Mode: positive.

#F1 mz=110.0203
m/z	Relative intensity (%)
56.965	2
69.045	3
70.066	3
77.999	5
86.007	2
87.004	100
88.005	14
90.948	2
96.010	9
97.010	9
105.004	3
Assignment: Probably not a sample metabolite as such: magnesium adduct ion, MgC2H4N3O+. This scan alone may not settle the call. Confidence 0.89. Elutes at 301 s.

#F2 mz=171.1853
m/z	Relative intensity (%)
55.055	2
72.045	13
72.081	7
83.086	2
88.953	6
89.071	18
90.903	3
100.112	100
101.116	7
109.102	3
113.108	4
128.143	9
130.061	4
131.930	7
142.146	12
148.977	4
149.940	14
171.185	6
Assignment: Ion C10H23N2+, likely [M+H]+ of C10H22N2; structure open. Confidence 0.89. Elutes at 301 s.
Fragment ions: 72.081 = C4H10N+ (loss of C6H13N); 100.112 = C6H14N+ (loss of C4H9N); 113.108 = C6H13N2+ (loss of C4H10); 128.143 = C8H18N+ (loss of C2H5N); 171.185 = C10H23N2+ precursor

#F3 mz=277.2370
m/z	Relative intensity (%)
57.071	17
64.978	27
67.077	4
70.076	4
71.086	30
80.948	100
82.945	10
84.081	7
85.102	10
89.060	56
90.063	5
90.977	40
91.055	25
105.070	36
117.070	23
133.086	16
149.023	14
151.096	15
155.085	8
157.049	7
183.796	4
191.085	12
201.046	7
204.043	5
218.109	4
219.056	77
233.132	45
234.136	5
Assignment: Ion C15H33O4+, likely [M+H]+ of C15H32O4; structure open. Much of the strong signal is not assigned to this ion. Elutes at 301 s.

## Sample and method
Acquired on: Q Exactive
Sample metadata: run type: pooled QC
Data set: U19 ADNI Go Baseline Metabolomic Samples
